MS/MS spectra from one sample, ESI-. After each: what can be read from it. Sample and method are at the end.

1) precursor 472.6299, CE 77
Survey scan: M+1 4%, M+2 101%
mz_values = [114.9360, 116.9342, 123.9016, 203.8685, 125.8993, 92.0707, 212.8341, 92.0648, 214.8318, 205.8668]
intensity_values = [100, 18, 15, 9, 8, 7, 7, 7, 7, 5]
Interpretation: Likely inorganic or metal-containing ion. Estimated probability 0.80. Retention time: 4.7 min.

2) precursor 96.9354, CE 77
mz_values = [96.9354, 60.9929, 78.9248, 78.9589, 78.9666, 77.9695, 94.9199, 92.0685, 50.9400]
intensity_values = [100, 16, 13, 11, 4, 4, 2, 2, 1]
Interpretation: Likely inorganic or metal-containing ion. Estimated probability 0.80. The spectrum may be mixed. Retention time: 4.7 min.

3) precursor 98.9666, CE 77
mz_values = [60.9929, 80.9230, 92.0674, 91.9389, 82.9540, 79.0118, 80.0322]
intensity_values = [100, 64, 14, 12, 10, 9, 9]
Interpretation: Likely inorganic or metal-containing ion. Estimated probability 0.80. Retention time: 4.7 min.

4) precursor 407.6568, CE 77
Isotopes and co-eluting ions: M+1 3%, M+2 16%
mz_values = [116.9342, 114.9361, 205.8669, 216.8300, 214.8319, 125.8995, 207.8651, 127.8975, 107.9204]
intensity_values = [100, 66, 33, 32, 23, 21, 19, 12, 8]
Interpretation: Likely inorganic or metal-containing ion. Estimated probability 0.80. Retention time: 4.7 min.

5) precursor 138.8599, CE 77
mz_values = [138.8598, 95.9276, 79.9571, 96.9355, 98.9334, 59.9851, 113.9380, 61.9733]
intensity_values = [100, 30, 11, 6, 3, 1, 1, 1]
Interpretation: Likely inorganic or metal-containing ion. Estimated probability 0.80. Retention time: 4.8 min.

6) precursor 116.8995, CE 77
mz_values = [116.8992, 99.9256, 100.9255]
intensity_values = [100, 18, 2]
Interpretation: Likely inorganic or metal-containing ion. Estimated probability 0.80. The spectrum may be mixed. Retention time: 4.7 min.

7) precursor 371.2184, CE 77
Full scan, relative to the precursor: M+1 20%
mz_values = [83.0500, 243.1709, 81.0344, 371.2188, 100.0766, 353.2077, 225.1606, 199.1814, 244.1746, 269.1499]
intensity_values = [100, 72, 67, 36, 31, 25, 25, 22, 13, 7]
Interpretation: Precursor loses H2O to 353.2077, C6H10O4 to 225.1606. Tentatively O=C(O)CCCCC(=O)NCCCCCCNC(=O)CCCCC(=O)O or a related isomer (C18H32N2O6, [M-H]-). Estimated probability 0.53. Retention time: 4.8 min.
Ranked candidates for C18H32N2O6 [M-H]-: O=C(O)CCCCC(=O)NCCCCCCNC(=O)CCCCC(=O)O, p=0.46; something else, p=0.54

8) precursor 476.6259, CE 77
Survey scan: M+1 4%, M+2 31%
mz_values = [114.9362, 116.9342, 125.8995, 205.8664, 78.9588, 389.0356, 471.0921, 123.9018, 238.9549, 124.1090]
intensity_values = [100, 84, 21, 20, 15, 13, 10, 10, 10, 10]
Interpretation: Likely inorganic or metal-containing ion. Estimated probability 0.80. Retention time: 4.6 min.

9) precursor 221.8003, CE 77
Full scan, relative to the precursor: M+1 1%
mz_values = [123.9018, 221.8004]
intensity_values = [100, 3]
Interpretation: Likely inorganic or metal-containing ion. Estimated probability 0.80. Retention time: 4.7 min.

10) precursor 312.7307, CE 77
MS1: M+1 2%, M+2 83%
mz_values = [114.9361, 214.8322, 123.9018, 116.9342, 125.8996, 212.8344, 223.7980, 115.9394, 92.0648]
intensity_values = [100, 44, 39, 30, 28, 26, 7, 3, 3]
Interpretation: Likely inorganic or metal-containing ion. Estimated probability 0.80. Retention time: 4.8 min.

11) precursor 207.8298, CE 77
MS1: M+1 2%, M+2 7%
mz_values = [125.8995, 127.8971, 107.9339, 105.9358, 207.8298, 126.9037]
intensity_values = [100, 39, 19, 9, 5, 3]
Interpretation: Likely inorganic or metal-containing ion. Estimated probability 0.80. Retention time: 4.7 min.

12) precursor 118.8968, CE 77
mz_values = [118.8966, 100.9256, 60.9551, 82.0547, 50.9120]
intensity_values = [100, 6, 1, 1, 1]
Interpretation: Likely inorganic or metal-containing ion. Estimated probability 0.65. The spectrum may be mixed. Retention time: 4.8 min.

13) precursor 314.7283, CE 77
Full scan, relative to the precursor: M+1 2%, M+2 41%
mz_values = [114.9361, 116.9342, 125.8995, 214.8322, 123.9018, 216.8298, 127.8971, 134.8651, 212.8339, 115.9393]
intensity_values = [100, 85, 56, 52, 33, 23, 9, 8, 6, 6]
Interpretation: Likely inorganic or metal-containing ion. Estimated probability 0.80. Retention time: 4.8 min.

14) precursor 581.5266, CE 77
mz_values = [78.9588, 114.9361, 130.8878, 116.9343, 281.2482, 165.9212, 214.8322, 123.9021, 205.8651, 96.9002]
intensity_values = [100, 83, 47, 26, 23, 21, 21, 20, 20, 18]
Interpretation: Likely inorganic or metal-containing ion. Estimated probability 0.65. The spectrum may be mixed. Retention time: 4.6 min.

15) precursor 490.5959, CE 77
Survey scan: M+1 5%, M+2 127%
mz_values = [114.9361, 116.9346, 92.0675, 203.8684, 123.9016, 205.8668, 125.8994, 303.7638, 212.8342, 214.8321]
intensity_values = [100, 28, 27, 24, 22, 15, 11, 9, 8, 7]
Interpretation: Likely inorganic or metal-containing ion. Estimated probability 0.80. Retention time: 4.8 min.

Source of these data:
Instrument: Thermo Q Exactive Orbitrap
This injection: run type: pooled QC; method: MS/MS negative mode; chromatography: HILIC; SeQuant ZIC-pHILIC (150 x 4.2 mm, 5 um); material: Cultured cells
Study: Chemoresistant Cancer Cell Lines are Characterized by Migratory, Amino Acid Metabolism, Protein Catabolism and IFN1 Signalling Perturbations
